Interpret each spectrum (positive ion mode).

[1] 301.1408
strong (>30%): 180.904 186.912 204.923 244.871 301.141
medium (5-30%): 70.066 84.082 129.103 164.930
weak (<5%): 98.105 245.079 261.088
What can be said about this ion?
Ion formula probably C16H22NaO4+. This scan alone may not settle the call. Some main peaks are unassigned, so the spectrum may be mixed. Retention 39 s.

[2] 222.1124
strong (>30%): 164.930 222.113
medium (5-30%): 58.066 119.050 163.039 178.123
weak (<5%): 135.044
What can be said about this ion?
The ion is C12H16NO3+. This scan alone may not settle the call. Some main peaks are unassigned, so the spectrum may be mixed. Retention 40 s.

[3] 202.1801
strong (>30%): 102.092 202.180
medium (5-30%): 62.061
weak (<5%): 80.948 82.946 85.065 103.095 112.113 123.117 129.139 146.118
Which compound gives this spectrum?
[M+H]+ of C11H23NO2, probably 4-Hydroxy-1-(2-hydroxyethyl)-2,2,6,6-tetramethylpiperidine, CC1(C)CC(O)CC(C)(C)N1CCO. Likely class: Piperidines. Retention 41 s.
Fragment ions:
  202.180 C11H24NO2+ (precursor)
  146.118 C7H16NO2+
  123.117 C9H15+
  102.092 C5H12NO+
  62.061 C2H8NO+
Chance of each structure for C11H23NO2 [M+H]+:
  4-Hydroxy-1-(2-hydroxyethyl)-2,2,6,6-tetramethylpiperidine, CC1(C)CC(O)CC(C)(C)N1CCO, p=0.77
  1-(2-hydroxyethyl)-2,2,5,6-tetramethylpiperidin-4-ol, CC1C(O)CC(C)(C)N(CCO)C1C, p=0.04
  1-(2-hydroxyethyl)-2,2,5,5-tetramethylpiperidin-4-ol, CC1(C)CN(CCO)C(C)(C)CC1O, p=0.04
  not listed, p=0.15

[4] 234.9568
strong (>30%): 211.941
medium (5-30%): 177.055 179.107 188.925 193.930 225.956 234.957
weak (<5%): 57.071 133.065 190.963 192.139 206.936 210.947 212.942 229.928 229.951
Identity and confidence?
Likely inorganic or metal-containing ion. Retention 45 s.

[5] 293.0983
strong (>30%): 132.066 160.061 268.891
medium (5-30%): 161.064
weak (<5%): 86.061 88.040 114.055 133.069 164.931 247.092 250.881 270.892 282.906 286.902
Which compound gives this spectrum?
Tentatively EDTA, O=C(O)CN(CCN(CC(=O)O)CC(=O)O)CC(=O)O (C10H16N2O8, [M+H]+). Likely class: Carboxylic acids and derivatives. Retention 46 s.
Fragment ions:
  160.061 C6H10NO4+
  132.066 C5H10NO3+
Chance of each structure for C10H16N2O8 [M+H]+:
  EDTA, O=C(O)CN(CCN(CC(=O)O)CC(=O)O)CC(=O)O, p=0.57
  CN(CCN(C)C(C(=O)O)C(=O)O)C(C(=O)O)C(=O)O, p=0.07
  O=CC(O)N(CCN(CC(=O)O)CC(=O)O)CC(=O)O, p=0.06
  C=COON(CCN(CC(=O)O)CC(=O)O)OOC=C, p=0.05
  O=COCN(CCN(COC=O)CC(=O)O)CC(=O)O, p=0.04
  not listed, p=0.21

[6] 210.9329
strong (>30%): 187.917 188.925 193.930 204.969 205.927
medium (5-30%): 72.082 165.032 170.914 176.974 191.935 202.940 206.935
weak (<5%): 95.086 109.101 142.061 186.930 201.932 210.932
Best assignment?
Likely inorganic or metal-containing ion. Retention 49 s.

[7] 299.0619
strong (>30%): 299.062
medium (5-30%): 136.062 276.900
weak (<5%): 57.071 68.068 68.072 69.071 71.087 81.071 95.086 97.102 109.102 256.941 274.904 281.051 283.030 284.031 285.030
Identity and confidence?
Small ions: 97.102 C7H13+, 95.086 C7H11+, 81.071 C6H9+, 71.087 C5H11+, 57.071 C4H9+. No confident formula. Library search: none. Retention 50 s.

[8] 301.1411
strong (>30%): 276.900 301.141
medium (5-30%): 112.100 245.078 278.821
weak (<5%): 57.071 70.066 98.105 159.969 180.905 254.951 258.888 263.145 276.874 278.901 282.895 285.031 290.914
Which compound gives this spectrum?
Ion formula probably C16H22NaO4+. This scan alone may not settle the call. Retention 50 s.

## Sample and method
Organism: Mus musculus
Acquired on: Q Exactive Plus
Strain: Neuro-2a
Treatment: acetamiprid
Material: cells
Data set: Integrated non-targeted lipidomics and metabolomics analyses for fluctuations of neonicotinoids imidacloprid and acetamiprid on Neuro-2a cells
